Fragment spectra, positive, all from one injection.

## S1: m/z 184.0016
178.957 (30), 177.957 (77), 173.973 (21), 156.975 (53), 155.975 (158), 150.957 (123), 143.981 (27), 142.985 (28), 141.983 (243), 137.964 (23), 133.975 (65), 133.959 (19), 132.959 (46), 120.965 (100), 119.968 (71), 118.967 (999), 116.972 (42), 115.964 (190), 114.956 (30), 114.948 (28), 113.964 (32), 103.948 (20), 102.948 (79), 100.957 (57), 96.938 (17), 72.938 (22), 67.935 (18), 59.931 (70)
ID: Likely inorganic or metal-containing ion. tR 711 s.

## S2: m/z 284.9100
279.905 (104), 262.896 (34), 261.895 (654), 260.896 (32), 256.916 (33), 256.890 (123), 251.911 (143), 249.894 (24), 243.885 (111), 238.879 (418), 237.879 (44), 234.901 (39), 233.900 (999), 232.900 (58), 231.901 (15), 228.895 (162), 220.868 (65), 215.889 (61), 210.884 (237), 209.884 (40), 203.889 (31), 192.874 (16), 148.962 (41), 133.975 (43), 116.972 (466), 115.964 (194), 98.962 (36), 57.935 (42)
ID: Likely inorganic or metal-containing ion. tR 711 s.

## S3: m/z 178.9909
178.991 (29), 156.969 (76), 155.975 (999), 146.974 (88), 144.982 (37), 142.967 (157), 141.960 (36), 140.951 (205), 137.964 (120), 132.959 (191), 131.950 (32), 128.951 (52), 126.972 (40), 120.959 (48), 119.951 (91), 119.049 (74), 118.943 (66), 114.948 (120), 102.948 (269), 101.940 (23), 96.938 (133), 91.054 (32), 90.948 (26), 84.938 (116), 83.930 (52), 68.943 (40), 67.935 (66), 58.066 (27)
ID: Likely inorganic or metal-containing ion. tR 710 s.

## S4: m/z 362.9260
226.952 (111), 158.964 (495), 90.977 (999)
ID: Probably not a sample metabolite as such: salt cluster ion, C5H5O10Na6+. tR 707 s.

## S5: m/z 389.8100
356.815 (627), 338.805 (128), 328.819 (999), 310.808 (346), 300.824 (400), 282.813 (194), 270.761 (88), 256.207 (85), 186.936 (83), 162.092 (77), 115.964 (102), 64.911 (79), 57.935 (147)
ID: Likely inorganic or metal-containing ion. tR 713 s.

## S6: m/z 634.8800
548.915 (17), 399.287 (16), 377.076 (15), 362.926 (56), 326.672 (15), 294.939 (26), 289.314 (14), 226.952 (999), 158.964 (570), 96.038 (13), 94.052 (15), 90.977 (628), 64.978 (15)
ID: Likely inorganic or metal-containing ion. tR 708 s.

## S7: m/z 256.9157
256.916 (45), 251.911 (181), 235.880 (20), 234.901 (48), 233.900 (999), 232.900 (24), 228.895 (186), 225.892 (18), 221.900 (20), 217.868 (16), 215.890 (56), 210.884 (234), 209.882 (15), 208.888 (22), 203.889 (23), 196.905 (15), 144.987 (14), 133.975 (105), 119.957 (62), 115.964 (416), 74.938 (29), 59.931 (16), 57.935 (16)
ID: Likely inorganic or metal-containing ion. tR 712 s.

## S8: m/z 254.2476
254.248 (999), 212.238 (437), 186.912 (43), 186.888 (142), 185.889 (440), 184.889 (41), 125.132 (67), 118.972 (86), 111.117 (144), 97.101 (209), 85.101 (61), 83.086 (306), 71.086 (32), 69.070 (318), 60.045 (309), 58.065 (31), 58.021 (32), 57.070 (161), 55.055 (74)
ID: Ion formula C16H32NO+; adduct and structure open. tR 706 s.
Peaks: 254.248 C16H32NO+ precursor; 212.238 C14H30N+ loss of C2H2O; 125.132 C9H17+; 111.117 C8H15+; 97.101 C7H13+; 85.101 C6H13+; 83.086 C6H11+; 71.086 C5H11+; 69.070 C5H9+; 60.045 C2H6NO+; 58.065 C3H8N+; 57.070 C4H9+; 55.055 C4H7+
Ranked candidates: N-[(Z)-tetradec-9-enyl]acetamide, CCCCC=CCCCCCCCCNC(C)=O as [M+H]+: 0.18; N-(3-hydroxytetradecan-2-yl)acetamide, CCCCCCCCCCCC(O)C(C)NC(C)=O as [M+H-H2O]+: 0.11; not listed: 0.71

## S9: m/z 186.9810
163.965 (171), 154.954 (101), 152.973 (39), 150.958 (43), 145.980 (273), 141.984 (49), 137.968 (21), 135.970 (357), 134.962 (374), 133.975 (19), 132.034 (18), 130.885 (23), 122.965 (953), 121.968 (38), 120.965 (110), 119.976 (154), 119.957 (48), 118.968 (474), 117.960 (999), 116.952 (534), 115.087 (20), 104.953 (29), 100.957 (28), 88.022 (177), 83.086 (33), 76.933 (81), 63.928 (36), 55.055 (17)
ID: Likely inorganic or metal-containing ion. tR 713 s.

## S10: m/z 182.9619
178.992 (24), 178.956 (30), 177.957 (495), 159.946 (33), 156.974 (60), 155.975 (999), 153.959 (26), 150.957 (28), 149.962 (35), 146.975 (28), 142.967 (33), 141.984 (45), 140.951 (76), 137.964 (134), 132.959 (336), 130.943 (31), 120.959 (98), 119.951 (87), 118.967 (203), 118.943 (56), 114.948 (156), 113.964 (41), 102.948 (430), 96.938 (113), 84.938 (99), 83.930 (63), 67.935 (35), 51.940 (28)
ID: Likely inorganic or metal-containing ion. tR 709 s.

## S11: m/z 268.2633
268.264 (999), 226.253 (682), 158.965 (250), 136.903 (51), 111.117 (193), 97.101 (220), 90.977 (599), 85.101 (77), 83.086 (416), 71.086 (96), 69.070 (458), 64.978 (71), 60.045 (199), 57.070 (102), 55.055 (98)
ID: Ion formula probably C17H34NO+. tR 706 s.
Peaks: 268.264 C17H34NO+ precursor; 226.253 C15H32N+ loss of C2H2O; 111.117 C8H15+; 97.101 C7H13+; 85.101 C6H13+; 83.086 C6H11+; 71.086 C5H11+; 69.070 C5H9+; 60.045 C2H6NO+; 57.070 C4H9+; 55.055 C4H7+

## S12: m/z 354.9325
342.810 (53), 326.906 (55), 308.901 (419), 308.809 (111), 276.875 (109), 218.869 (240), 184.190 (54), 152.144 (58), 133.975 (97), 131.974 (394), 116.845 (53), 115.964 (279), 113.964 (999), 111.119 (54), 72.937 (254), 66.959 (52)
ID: Likely inorganic or metal-containing ion. tR 711 s.

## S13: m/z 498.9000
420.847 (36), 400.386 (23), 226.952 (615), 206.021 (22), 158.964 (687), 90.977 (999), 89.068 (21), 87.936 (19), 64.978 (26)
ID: Probably not a sample metabolite as such: salt cluster ion, C7H3O10F6Na6+. tR 708 s.

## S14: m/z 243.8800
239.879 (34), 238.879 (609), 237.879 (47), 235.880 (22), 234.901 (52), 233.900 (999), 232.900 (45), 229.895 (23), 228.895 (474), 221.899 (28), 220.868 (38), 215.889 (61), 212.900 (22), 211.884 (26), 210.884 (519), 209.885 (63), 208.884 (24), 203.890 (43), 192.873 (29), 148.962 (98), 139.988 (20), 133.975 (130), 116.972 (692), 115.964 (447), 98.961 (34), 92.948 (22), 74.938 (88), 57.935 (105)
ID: Likely inorganic or metal-containing ion. tR 712 s.

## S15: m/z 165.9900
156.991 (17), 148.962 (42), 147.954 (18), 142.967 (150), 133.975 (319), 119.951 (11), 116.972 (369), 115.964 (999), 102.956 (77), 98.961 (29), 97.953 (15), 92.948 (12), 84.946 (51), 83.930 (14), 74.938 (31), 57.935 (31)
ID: Likely inorganic or metal-containing ion. tR 712 s.

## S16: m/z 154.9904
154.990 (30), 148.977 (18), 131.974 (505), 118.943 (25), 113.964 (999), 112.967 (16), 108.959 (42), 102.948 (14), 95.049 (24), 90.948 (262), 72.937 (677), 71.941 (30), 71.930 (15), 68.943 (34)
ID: Likely inorganic or metal-containing ion. tR 710 s.

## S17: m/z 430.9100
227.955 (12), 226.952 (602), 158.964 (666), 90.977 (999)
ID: Likely inorganic or metal-containing ion. tR 707 s.

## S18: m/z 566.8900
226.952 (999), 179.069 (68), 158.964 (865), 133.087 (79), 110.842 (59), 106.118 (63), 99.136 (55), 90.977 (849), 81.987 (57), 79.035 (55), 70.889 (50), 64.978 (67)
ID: Likely inorganic or metal-containing ion. tR 709 s.

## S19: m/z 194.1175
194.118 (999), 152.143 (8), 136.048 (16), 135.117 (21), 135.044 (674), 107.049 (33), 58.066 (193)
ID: [M]+ of C11H16NO2; best candidate, uncertain: (4-carboxyphenyl)methyl-trimethylazanium, C[N+](C)(C)Cc1ccc(C(=O)O)cc1. tR 708 s.
Peaks: 194.118 C11H16NO2+ precursor; 135.044 C8H7O2+ loss of C3H9N; 107.049 C7H7O+ loss of C4H9NO; 58.066 C3H8N+
Ranked candidates for C11H16NO2 [M]+: (4-carboxyphenyl)methyl-trimethylazanium, C[N+](C)(C)Cc1ccc(C(=O)O)cc1: 0.58; (3-carboxyphenyl)methyl-trimethylazanium, C[N+](C)(C)Cc1cccc(C(=O)O)c1: 0.06; not listed: 0.36

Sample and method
Species: Mus musculus
Mass spectrometer: Q Exactive
Study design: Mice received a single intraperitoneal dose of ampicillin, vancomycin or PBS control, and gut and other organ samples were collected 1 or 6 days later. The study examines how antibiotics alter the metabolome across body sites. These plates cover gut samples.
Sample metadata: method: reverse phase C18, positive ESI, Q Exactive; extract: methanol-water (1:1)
Title: ABX 3D Mouse Plates 1-16
MassIVE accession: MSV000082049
